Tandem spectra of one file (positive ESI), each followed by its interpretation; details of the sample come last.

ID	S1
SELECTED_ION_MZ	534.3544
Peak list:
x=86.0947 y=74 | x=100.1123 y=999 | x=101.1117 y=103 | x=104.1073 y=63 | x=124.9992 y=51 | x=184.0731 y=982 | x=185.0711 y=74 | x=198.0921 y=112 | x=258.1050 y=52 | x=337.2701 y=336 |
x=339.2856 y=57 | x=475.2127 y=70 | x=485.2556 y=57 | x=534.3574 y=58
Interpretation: By mass alone: 104.1073 C5H14NO+, 100.1123 C6H14N+. No confident formula. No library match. It comes off at 6.7 min.

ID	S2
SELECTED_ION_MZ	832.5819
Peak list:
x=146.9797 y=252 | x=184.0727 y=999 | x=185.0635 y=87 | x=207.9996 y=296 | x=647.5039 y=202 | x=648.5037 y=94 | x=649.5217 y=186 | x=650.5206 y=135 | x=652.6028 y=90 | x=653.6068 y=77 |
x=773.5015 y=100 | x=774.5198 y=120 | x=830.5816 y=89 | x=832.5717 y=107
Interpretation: Tentatively the lipid PC 40:7 (C48H82NO8P, [M+H]+). It comes off at 13.2 min.
Peak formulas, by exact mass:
184.0727: C5H15NO4P+
207.9996: C5H7NO6P+
649.5217: C46H67NO+•
652.6028: C44H78NO2+
774.5198: C45H75O8P+•

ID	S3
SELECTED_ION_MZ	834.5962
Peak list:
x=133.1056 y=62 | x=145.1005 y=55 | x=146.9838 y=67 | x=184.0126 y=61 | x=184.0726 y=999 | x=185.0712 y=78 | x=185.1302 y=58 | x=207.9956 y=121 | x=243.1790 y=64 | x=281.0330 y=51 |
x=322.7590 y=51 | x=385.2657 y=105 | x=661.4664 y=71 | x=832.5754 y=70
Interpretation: Likely formula C48H84NO8P ([M+H]+, ion C48H85NO8P+). Class: Glycerophospholipids. This scan alone may not settle the call. It comes off at 10.2 min.
Peak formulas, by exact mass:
145.1005: C11H13+
146.9838: C4H4O4P+
184.0726: C5H15NO4P+

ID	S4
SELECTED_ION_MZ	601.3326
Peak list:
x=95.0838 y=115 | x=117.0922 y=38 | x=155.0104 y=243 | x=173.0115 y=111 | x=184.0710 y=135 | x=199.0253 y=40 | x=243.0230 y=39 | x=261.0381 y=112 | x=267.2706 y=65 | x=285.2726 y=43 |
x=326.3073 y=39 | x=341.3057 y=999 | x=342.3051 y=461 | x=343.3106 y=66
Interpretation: Ion formula C27H54O12P+; adduct and structure open. It comes off at 7.1 min.

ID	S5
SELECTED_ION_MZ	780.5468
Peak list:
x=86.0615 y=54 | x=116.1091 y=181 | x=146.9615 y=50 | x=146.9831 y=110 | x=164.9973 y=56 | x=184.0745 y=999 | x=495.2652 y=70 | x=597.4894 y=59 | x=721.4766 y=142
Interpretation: Tentative composition C42H80NNaO8P+. It comes off at 11.8 min.
Peak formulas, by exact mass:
146.9831: C4H4O4P+
184.0745: C12H10NO+
721.4766: C39H71NaO8P+ (loss of C3H9N)

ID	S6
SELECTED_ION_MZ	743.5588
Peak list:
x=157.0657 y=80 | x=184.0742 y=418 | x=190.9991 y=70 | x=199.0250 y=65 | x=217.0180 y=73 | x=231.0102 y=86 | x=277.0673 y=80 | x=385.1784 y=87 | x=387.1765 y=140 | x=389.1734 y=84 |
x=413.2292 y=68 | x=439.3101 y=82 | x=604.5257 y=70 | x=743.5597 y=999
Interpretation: No confident formula. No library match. It comes off at 8.3 min.

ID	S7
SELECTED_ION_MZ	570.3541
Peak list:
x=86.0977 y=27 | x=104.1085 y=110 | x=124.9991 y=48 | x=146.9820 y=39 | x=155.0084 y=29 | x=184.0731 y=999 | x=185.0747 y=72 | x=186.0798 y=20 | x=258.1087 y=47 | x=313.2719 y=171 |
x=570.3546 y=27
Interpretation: Likely formula C30H52NO7P ([M+H]+, ion C30H53NO7P+). Class: Glycerophospholipids. It comes off at 6.6 min.
Peak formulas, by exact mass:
124.9991: C2H6O4P+
184.0731: C5H15NO4P+
258.1087: C8H21NO6P+
313.2719: C19H37O3+
570.3546: precursor

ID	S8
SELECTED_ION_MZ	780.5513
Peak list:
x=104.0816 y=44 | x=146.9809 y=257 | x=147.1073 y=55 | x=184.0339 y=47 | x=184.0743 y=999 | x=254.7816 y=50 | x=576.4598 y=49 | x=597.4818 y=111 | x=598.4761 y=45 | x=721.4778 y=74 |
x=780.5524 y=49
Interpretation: Tentative composition C42H80NNaO8P+. Class: Glycerophospholipids. It comes off at 13.0 min.
Peak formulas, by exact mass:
146.9809: C2H5NaO4P+
184.0743: C12H10NO+
721.4778: C39H71NaO8P+ (loss of C3H9N)
780.5524: precursor

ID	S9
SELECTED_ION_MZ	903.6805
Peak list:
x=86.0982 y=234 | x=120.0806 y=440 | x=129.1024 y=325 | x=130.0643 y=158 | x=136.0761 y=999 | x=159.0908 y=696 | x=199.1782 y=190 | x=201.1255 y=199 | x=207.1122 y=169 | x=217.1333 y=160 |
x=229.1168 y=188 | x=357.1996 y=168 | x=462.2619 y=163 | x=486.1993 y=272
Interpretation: By mass alone: 159.0908 C10H11N2+, 130.0643 C9H8N+, 129.1024 C6H13N2O+, 120.0806 C8H10N+. Possible markers: 159.0908 (tryptophan immonium), 130.0643 (indole methylene), 120.0806 (phenylalanine immonium). No confident formula. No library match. It comes off at 5.4 min.

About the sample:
Organism: Mus musculus
MS platform: maXis
Treatment: antibiotics and bile acid gavage
Material: liver
Project: Antibiotic Mice Liver data
